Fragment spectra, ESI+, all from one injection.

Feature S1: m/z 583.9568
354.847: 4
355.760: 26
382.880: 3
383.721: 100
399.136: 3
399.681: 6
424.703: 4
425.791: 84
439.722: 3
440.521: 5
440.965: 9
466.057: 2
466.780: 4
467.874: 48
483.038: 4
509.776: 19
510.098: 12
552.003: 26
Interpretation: Likely inorganic or metal-containing ion. (p = 0.65). Retention time: 52.4 min.

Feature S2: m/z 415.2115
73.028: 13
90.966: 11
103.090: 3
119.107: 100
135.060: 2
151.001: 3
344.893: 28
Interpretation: Tentative composition C24H31O6+. (p = 0.71). Retention time: 52.4 min.
Peak assignments: 73.028 = C3H5O2+; 119.107 = C6H15O2+

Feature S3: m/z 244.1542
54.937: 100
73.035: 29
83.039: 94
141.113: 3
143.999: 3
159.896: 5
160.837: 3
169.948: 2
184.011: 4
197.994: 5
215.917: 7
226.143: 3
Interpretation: The ion is C12H22NO4+. This scan alone may not settle the call. Some main peaks are unassigned, so the spectrum may be mixed. Retention time: 52.4 min.

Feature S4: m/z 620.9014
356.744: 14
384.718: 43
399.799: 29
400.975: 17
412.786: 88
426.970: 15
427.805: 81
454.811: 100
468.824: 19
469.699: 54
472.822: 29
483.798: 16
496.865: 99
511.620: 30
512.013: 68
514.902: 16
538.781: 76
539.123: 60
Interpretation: Likely inorganic or metal-containing ion. (p = 0.65). Retention time: 52.4 min.

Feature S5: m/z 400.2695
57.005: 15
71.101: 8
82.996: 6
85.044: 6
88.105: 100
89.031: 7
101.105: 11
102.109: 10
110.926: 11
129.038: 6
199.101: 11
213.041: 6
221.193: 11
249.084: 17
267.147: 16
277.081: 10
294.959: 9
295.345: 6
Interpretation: Tentative composition C21H38NO6+. Some main peaks are unassigned, so the spectrum may be mixed. Retention time: 52.4 min.

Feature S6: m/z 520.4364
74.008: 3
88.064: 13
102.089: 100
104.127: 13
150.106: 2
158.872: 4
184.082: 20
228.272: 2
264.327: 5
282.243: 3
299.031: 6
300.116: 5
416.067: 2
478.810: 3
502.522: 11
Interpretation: Tentative composition C32H58NO4+. Retention time: 52.4 min.

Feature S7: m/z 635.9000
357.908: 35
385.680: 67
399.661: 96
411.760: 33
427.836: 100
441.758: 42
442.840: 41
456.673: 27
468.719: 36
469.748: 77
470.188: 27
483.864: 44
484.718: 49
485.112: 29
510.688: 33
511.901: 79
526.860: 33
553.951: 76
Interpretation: Likely inorganic or metal-containing ion. (p = 0.65). Retention time: 52.4 min.

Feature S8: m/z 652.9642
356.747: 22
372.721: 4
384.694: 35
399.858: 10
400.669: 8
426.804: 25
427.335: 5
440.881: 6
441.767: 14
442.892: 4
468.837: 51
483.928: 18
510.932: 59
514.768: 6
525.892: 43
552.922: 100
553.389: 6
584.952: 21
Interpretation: Likely inorganic or metal-containing ion. (p = 0.65). Retention time: 52.4 min.

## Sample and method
Species: Homo sapiens
MS platform: Orbitrap Eclipse
Preparation in this study: NIST SRM 1950 plasma lipid extract, capillary nanoLC, nanoelectrospray, Orbitrap Eclipse; data-dependent MS/MS acquired in Orbitrap or linear ion trap.
Material: plasma (NIST SRM 1950 reference material)
Method: MS/MS in quadrupole linear ion trap
Study: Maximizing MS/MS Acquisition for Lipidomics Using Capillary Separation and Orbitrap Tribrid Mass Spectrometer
